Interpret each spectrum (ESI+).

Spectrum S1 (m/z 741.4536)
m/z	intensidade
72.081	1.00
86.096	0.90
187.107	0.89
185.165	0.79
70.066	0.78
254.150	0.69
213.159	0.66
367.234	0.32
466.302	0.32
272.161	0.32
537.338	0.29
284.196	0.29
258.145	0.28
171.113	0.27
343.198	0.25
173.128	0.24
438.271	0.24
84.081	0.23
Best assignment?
Small ions: 86.096 C5H12N+, 84.081 C5H10N+, 72.081 C4H10N+, 70.066 C4H8N+. RT = 134 s

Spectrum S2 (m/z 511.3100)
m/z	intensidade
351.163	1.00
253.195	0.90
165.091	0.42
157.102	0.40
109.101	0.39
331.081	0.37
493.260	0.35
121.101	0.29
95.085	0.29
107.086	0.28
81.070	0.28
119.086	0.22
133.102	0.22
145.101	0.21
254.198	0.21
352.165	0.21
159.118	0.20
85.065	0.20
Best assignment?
Small ions: 157.102 C12H13+, 109.101 C8H13+, 107.086 C8H11+, 95.085 C7H11+, 81.070 C6H9+. Candidate ion formulas, none certain: C24H47O11+ (score 0.35, explains 81%). RT = 257 s

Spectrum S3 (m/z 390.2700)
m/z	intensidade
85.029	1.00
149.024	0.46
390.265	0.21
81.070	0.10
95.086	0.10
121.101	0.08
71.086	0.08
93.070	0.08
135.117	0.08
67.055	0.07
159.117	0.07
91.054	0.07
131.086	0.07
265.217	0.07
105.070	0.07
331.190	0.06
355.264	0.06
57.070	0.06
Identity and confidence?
Small ions: 95.086 C7H11+, 93.070 C7H9+, 85.029 C4H5O2+, 81.070 C6H9+, 71.086 C5H11+. RT = 280 s

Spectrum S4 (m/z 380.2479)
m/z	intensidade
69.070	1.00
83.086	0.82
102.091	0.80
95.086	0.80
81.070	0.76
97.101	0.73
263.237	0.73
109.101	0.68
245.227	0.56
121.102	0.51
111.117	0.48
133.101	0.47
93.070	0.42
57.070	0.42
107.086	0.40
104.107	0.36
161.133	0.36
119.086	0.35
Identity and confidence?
Small ions: 97.101 C7H13+, 95.086 C7H11+, 83.086 C6H11+, 81.070 C6H9+, 69.070 C5H9+. RT = 273 s

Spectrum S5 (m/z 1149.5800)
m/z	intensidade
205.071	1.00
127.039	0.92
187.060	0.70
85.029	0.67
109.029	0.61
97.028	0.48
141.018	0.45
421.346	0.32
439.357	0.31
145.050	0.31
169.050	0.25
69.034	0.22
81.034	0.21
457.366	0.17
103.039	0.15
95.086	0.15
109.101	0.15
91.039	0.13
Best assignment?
Small ions: 109.101 C8H13+, 103.039 C4H7O3+, 95.086 C7H11+, 91.039 C3H7O3+, 85.029 C4H5O2+. RT = 199 s

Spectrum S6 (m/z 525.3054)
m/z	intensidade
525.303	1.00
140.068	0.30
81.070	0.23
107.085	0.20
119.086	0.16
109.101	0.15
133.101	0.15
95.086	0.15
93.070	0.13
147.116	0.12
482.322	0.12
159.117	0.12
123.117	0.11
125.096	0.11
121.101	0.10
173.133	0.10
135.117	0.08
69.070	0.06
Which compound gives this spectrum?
Small ions: 133.101 C10H13+, 119.086 C9H11+, 109.101 C8H13+, 107.085 C8H11+, 81.070 C6H9+. RT = 244 s

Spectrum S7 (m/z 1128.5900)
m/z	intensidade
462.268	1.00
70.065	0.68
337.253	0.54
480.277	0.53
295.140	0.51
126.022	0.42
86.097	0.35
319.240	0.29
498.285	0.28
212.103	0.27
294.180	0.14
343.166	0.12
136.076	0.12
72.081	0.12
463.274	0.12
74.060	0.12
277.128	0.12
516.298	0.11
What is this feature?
Small ions: 86.097 C5H12N+, 74.060 C3H8NO+, 72.081 C4H10N+, 70.065 C4H8N+. RT = 196 s

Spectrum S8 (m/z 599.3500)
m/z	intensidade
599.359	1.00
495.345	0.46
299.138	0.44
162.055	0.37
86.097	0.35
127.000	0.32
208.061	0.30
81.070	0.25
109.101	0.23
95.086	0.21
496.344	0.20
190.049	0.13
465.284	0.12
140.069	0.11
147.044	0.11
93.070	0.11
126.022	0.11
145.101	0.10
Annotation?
Small ions: 109.101 C8H13+, 95.086 C7H11+, 93.070 C7H9+, 86.097 C5H12N+, 81.070 C6H9+. RT = 255 s

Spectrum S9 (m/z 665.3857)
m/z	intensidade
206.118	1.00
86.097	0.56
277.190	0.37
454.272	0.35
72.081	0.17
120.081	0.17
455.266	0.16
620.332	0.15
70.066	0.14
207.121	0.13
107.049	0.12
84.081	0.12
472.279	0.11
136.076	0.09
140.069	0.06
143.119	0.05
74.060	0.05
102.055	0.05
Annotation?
Small ions: 120.081 C8H10N+, 86.097 C5H12N+, 84.081 C5H10N+, 72.081 C4H10N+, 70.066 C4H8N+. RT = 201 s

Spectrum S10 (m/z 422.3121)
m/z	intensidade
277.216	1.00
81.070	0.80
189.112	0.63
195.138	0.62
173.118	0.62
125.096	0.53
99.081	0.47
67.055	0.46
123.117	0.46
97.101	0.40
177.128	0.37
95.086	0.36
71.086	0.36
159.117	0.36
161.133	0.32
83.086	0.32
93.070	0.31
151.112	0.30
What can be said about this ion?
Fragment formulas: 277.216 C18H29O2+, 189.112 C9H17O4+, 81.070 C6H9+. Likely the lipid MG 18:1;O3 (C21H40O7, [M+NH4]+). Confidence 0.84. RT = 225 s

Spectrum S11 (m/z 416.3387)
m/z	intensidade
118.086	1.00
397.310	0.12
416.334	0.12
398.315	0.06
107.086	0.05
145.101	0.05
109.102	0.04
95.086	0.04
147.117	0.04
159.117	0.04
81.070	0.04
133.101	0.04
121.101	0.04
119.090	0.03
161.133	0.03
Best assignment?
Tentative composition C23H46NO5+. A better scan would help confirm this. Confidence 0.63. RT = 269 s

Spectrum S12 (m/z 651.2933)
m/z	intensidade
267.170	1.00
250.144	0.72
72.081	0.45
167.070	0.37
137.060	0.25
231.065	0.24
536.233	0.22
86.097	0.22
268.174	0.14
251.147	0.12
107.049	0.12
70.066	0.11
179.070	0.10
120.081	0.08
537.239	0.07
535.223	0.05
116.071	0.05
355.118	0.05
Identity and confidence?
Peaks explained: 267.170 C14H23N2O3+, 250.144 C14H20NO3+. Tentative composition C35H43N2O10+. Confidence 0.69. RT = 183 s

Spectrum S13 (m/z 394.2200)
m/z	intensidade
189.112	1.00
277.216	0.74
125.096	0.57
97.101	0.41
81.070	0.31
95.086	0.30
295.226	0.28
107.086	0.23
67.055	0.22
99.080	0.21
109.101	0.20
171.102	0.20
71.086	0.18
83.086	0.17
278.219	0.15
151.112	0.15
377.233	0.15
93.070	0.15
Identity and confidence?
Small ions: 107.086 C8H11+, 97.101 C7H13+, 95.086 C7H11+, 81.070 C6H9+, 67.055 C5H7+. Candidate ion formulas, none certain: C21H32NO6+ (score 0.24, explains 92%). RT = 220 s

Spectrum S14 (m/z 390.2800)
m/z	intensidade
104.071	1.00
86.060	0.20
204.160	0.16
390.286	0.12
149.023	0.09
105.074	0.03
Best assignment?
Small ions: 104.071 C4H10NO2+, 86.060 C4H8NO+. RT = 195 s

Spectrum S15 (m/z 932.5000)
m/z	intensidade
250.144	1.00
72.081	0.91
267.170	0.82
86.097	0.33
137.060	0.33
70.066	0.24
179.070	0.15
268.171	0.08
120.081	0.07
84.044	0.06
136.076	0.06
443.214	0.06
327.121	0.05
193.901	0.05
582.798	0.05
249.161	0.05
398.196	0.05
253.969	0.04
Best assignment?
Small ions: 120.081 C8H10N+, 86.097 C5H12N+, 84.044 C4H6NO+, 72.081 C4H10N+, 70.066 C4H8N+. RT = 215 s

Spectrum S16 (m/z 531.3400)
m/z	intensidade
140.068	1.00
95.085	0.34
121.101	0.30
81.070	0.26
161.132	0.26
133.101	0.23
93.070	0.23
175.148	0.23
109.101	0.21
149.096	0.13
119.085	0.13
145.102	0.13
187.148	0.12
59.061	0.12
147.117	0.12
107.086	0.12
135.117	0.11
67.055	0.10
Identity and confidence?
Small ions: 161.132 C12H17+, 133.101 C10H13+, 95.085 C7H11+, 93.070 C7H9+, 81.070 C6H9+. RT = 275 s

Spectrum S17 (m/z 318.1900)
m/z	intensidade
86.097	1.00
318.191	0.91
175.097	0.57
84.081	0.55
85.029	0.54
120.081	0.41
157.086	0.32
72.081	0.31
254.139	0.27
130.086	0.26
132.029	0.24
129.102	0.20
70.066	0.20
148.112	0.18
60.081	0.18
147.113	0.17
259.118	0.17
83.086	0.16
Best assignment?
Precursor loses C3H9N to 259.118. Tentative composition C15H28NO6+. This spectrum alone may not be enough to confirm it. Confidence 0.61. RT = 119 s

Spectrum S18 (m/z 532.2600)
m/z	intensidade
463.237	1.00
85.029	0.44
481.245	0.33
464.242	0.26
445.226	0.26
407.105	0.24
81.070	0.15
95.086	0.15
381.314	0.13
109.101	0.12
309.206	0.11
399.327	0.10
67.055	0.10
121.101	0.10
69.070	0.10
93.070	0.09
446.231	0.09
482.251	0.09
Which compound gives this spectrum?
Small ions: 109.101 C8H13+, 95.086 C7H11+, 85.029 C4H5O2+, 81.070 C6H9+, 67.055 C5H7+. Candidate ion formulas, none certain: C29H39KN3O4+ (score 0.46, explains 90%). RT = 259 s

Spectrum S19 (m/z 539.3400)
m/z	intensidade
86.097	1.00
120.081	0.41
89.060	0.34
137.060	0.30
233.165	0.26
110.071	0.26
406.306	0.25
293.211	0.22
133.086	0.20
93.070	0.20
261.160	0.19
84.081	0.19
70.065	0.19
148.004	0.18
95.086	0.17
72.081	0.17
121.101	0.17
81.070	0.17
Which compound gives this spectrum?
Small ions: 120.081 C8H10N+, 93.070 C7H9+, 89.060 C4H9O2+, 86.097 C5H12N+, 84.081 C5H10N+. RT = 206 s

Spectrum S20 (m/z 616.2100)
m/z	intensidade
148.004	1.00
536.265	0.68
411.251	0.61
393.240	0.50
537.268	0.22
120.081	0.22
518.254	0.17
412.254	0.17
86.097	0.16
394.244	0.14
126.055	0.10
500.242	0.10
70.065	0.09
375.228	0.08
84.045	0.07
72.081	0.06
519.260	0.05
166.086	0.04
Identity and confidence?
Small ions: 120.081 C8H10N+, 86.097 C5H12N+, 84.045 C4H6NO+, 72.081 C4H10N+, 70.065 C4H8N+. RT = 180 s

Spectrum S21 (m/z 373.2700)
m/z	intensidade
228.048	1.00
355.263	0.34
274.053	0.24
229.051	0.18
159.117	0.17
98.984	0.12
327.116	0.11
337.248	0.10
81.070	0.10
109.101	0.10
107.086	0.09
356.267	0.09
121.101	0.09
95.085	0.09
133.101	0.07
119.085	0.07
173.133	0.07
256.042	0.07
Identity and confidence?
Precursor loses 2 H2O to 337.248. Small ions: 159.117 C12H15+, 109.101 C8H13+, 107.086 C8H11+, 95.085 C7H11+, 81.070 C6H9+. RT = 277 s

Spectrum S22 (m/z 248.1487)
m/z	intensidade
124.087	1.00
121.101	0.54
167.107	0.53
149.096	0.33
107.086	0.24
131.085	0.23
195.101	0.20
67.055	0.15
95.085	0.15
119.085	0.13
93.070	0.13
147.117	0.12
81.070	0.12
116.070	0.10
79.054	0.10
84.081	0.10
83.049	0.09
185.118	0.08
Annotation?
Likely formula C11H18O5 ([M+NH4]+, ion C11H22NO5+). Confidence 0.95. RT = 183 s

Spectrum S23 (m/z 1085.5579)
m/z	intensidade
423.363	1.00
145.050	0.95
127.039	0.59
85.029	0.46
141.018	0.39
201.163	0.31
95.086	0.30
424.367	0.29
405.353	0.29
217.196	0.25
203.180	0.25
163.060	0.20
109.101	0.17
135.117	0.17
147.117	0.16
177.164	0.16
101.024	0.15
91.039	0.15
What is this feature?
Likely formula C54H84O22 ([M+H]+, ion C54H85O22+). Confidence 0.72. RT = 275 s.
Ranked candidates for C54H84O22 [M+H]+: CC1=C(O)C(=O)CC(OC2CC(C)(C)CC3C4=CCC5C6(C)CCC(OC7OC(C(=O)O)C(O)C(O)C7OC7OC(CO)C(O)C(O)C7OC7OC(CO)C(O)C(O)C7O)C(C)(CO)C6CCC5(C)C4(C)CCC23C)O1 23% | CC1=C(O)C(=O)CC(OC23CCC(C)(C)CC2C2=CCC4C5(C)CCC(OC6OC(C(=O)O)C(O)C(O)C6OC6OC(CO)C(O)C(O)C6OC6OC(CO)C(O)C(O)C6O)C(C)(CO)C5CCC4(C)C2(C)CC3C)O1 3% | none of these 74%

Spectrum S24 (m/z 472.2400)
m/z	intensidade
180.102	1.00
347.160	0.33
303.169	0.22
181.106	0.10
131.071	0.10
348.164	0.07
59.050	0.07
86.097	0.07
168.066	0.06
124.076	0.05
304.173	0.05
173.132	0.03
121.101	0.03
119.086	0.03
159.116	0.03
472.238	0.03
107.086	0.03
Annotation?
Small ions: 86.097 C5H12N+, 59.050 C3H7O+. RT = 196 s

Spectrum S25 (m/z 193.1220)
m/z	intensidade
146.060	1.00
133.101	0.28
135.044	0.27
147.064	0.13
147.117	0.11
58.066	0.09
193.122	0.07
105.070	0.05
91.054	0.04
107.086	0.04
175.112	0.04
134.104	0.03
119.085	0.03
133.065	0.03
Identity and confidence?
Precursor loses CH2O2 to 147.117, C2H4O2 to 133.101. Composition C12H17O2+; not identified further. Some main peaks are unassigned, so the spectrum may be mixed. RT = 137 s

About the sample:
Sample origin: Mus musculus
Instrument: Q Exactive
Preparation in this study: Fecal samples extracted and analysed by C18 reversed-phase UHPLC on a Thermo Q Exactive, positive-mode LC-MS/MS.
Study design: Fecal metabolomics of mice subjected to sleep disruption compared with undisturbed controls. Mice on regular chow or high-fat diet were sampled before sleep disruption and 2 and 4 days after it began.
Run details: strain: C57BL/6N; method: C18 RP UHPLC, Q Exactive, positive mode; material: feces; treatment: control (no sleep disruption); medium: regular chow diet; time: day 4 of sleep disruption; latitude and longitude as deposited: 42.06 N, 87.67 W
Dataset: ONR MouseStudy
